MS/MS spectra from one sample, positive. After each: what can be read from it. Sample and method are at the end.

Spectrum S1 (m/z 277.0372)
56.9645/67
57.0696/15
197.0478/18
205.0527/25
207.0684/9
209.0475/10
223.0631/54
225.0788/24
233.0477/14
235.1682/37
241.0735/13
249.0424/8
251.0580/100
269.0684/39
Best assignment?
Probably not a sample metabolite as such: calcium adduct ion, CaC12H13O5+. Observed at 703 s.

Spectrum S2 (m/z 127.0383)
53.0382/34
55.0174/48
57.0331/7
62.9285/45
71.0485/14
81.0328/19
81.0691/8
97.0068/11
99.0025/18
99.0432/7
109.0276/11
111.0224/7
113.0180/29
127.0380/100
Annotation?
Best ion formula, uncertain: C6H7O3+. Observed at 703 s.
Assigned peaks: m/z 127.0380 C6H7O3+ (precursor); m/z 109.0276 C6H5O2+ (loss of H2O); m/z 99.0432 C5H7O2+ (loss of CO); m/z 81.0328 C5H5O+ (loss of CH2O2); m/z 71.0485 C4H7O+ (loss of C2O2); m/z 57.0331 C3H5O+ (loss of C3H2O2); m/z 55.0174 C3H3O+ (loss of C3H4O2); m/z 53.0382 C4H5+ (loss of C2H2O3)

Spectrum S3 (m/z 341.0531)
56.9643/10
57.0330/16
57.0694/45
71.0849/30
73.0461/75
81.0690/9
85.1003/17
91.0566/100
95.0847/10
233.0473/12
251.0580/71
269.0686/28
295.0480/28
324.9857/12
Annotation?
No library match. No formula scored well. Precursor loses CH2O2 to 295.0480. Low-mass fragments fit 95.0847 C7H11+, 85.1003 C6H13+, 81.0690 C6H9+, 71.0849 C5H11+, 57.0694 C4H9+, 57.0330 C3H5O+. Observed at 703 s.

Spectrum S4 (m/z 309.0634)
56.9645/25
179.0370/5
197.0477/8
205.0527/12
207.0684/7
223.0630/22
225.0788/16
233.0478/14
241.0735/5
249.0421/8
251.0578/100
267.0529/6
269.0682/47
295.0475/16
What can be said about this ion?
Likely metal adduct ion. Observed at 703 s.

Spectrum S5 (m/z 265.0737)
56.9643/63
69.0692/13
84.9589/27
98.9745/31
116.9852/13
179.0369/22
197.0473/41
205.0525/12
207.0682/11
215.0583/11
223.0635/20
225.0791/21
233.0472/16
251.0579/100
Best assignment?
Probably not a sample metabolite as such: calcium adduct ion, CaC12H17O4+. Observed at 704 s.

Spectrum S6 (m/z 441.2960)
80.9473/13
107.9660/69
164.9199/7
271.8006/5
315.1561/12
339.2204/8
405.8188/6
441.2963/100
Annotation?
Best ion formula, uncertain: C26H42NaO4+. Observed at 704 s.

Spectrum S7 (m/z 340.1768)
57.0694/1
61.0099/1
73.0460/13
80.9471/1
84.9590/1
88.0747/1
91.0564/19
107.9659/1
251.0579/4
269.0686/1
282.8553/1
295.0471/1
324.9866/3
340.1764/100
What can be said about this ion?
Likely metal adduct ion. Observed at 704 s.

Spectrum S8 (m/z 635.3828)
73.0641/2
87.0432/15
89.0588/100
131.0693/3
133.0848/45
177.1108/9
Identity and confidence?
[M+H]+ of C28H58O15, probably HO-PEG14-OH, OCCOCCOCCOCCOCCOCCOCCOCCOCCOCCOCCOCCOCCOCCO. Likely class: Organooxygen compounds. Observed at 705 s.
Assigned peaks: m/z 177.1108 C8H17O4+ (*CCOCCOCCOCCO); m/z 133.0848 C6H13O3+ (*CCOCCOCCO); m/z 89.0588 C4H9O2+ (*CCOCCO); m/z 87.0432 C4H7O2+
Chance of each structure for C28H58O15 [M+H]+: HO-PEG14-OH, OCCOCCOCCOCCOCCOCCOCCOCCOCCOCCOCCOCCOCCOCCO: 0.83; other: 0.17

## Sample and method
Source: Homo sapiens
Mass spectrometer: Orbitrap Fusion Lumos
Material: plasma (NIST RM 8231 suite)
Method: C18 HSS T3, positive mode
Group: suite 2 material A
Extract: cold ethanol protein precipitation
Study: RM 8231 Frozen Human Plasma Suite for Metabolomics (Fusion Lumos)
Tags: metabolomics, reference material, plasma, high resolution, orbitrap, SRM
